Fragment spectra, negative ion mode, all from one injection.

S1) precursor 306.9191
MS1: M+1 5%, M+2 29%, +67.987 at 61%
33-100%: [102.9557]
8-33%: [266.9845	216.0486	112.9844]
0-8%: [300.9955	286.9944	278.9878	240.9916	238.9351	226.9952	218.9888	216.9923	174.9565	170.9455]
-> Likely inorganic or metal-containing ion. (p = 0.80). Elutes at 7.3 min. CE 40.

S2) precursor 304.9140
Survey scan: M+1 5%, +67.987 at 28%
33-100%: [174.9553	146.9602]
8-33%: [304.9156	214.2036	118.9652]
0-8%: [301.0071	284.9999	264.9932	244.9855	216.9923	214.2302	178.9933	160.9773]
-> Likely inorganic or metal-containing ion. (p = 0.80). Elutes at 7.3 min. CE 40.

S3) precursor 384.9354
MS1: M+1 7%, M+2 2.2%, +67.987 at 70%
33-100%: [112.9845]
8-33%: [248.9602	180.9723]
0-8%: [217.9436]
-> Probably not a sample metabolite as such: salt cluster ion, C6O6F9Na2-. (p = 0.96). Elutes at 7.3 min. CE 40.

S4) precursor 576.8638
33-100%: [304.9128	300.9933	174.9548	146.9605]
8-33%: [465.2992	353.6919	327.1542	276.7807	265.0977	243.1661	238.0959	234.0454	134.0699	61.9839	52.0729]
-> Likely inorganic or metal-containing ion. (p = 0.80) The spectrum may be mixed. Elutes at 7.3 min. CE 40.

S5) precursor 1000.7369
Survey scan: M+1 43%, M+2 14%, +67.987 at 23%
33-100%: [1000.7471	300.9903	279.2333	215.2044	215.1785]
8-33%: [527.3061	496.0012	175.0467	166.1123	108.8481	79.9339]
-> C59H103NO9P-; most likely C59H104NO9P as [M-H]-. No structure assigned. Elutes at 7.3 min. CE 40.

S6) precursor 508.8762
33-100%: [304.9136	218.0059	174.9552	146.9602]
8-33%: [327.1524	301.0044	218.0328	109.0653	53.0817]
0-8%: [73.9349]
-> Likely inorganic or metal-containing ion. (p = 0.80) The spectrum may be mixed. Elutes at 7.3 min. CE 40.

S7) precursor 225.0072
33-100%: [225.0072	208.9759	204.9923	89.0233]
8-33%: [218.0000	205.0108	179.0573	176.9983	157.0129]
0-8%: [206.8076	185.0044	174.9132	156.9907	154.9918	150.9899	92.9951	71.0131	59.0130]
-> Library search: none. No formula scored well. The spectrum may be mixed. Elutes at 7.3 min. CE 40.

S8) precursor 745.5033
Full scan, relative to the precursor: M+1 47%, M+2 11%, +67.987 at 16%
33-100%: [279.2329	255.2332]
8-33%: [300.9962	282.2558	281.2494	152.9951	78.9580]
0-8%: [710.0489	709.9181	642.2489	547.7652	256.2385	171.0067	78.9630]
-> The ion is C40H74O10P-. This scan alone may not settle the call. Elutes at 7.3 min. CE 40.

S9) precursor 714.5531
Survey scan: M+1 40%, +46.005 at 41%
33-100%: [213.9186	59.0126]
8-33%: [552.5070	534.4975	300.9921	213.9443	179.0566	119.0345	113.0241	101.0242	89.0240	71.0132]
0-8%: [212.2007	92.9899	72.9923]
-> The ion is C40H76NO9-. (p = 0.93). Elutes at 7.3 min. CE 40.
Assigned peaks: m/z 59.0126 C2H3O2-; m/z 71.0132 C3H3O2-; m/z 72.9923 C2HO3-; m/z 89.0240 C3H5O3-; m/z 101.0242 C4H5O3-; m/z 113.0241 C5H5O3-; m/z 119.0345 C4H7O4-; m/z 212.2007 C13H26NO-

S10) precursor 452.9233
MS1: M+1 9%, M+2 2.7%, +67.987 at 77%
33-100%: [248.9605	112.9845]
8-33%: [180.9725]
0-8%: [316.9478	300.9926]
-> Likely inorganic or metal-containing ion. (p = 0.80). Elutes at 7.3 min. CE 40.

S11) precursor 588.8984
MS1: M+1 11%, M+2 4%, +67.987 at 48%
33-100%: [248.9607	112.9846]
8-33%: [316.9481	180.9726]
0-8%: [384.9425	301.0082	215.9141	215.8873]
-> Likely inorganic or metal-containing ion. (p = 0.80). Elutes at 7.4 min. CE 40.

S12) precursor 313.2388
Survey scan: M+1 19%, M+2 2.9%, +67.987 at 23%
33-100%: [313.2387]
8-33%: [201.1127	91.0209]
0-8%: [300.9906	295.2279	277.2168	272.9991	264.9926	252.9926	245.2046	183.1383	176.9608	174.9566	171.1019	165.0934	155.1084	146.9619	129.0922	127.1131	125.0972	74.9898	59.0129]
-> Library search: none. No formula scored well. Elutes at 7.4 min. CE 40.

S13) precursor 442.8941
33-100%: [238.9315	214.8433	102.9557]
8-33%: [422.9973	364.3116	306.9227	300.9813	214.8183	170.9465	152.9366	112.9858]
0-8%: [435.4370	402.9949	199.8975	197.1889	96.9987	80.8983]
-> Likely inorganic or metal-containing ion. This scan alone may not settle the call. (p = 0.78) The spectrum may be mixed. Elutes at 7.4 min. CE 40.

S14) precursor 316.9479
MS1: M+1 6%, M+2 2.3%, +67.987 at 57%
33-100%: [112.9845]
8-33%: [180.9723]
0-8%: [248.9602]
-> Probably not a sample metabolite as such: salt cluster ion, C5HO6F6Na2-. (p = 0.95). Elutes at 7.4 min. CE 40.

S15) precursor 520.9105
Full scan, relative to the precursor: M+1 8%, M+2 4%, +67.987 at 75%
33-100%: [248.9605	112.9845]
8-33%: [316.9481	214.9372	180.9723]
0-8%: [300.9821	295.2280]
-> Likely inorganic or metal-containing ion. (p = 0.80). Elutes at 7.4 min. CE 40.

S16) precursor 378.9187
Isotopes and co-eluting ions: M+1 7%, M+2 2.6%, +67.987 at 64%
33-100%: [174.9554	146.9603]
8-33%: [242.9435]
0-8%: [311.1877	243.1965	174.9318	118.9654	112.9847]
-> Likely inorganic or metal-containing ion. (p = 0.80). Elutes at 7.4 min. CE 40.

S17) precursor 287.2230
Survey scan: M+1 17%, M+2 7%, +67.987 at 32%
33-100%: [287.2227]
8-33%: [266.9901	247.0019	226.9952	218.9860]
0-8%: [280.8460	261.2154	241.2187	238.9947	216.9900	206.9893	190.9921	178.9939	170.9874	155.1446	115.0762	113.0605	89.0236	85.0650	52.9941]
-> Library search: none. No formula scored well. Elutes at 7.4 min. CE 40.

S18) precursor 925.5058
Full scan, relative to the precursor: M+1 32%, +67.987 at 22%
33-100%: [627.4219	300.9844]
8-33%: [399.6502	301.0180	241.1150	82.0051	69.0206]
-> Best ion formula, uncertain: C46H79NaO15P-. Another ion of the same compound would help confirm this. Elutes at 7.4 min. CE 40.

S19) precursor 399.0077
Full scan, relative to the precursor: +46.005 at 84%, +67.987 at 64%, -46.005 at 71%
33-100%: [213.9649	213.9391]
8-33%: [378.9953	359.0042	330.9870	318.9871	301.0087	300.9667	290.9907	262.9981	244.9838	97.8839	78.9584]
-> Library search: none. Tentative formulas, best first: C13H11N4O7S2-, score 0.41. Elutes at 7.4 min. CE 40.

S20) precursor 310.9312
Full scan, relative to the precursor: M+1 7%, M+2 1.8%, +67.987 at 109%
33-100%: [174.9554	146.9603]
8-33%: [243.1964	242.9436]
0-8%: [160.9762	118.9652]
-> Likely inorganic or metal-containing ion. (p = 0.80). Elutes at 7.4 min. CE 40.

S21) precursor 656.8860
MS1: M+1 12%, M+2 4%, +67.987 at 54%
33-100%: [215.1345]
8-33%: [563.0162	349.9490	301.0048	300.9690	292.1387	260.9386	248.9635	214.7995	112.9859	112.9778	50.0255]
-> Likely inorganic or metal-containing ion. This scan alone may not settle the call. (p = 0.78). Elutes at 7.4 min. CE 40.

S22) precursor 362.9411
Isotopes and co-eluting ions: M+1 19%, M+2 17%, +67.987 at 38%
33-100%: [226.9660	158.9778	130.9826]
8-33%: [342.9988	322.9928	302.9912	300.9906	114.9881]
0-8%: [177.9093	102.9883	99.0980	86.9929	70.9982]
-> Likely inorganic or metal-containing ion. (p = 0.80). Elutes at 7.4 min. CE 40.

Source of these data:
Organism: Triticum aestivum
MS platform: Thermo Q Exactive HF-X Orbitrap
Preparation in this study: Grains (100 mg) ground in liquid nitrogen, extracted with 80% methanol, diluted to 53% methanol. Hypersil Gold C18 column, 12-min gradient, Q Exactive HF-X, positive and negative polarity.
Method: negative polarity, C18
Material: grain
Strain: Zhengmai 7698
Extract: 80% methanol
Run details: chromatography: Reversed phase; Thermo Hypersil GOLD C18 (100 x 2.1mm, 1.9um)
Data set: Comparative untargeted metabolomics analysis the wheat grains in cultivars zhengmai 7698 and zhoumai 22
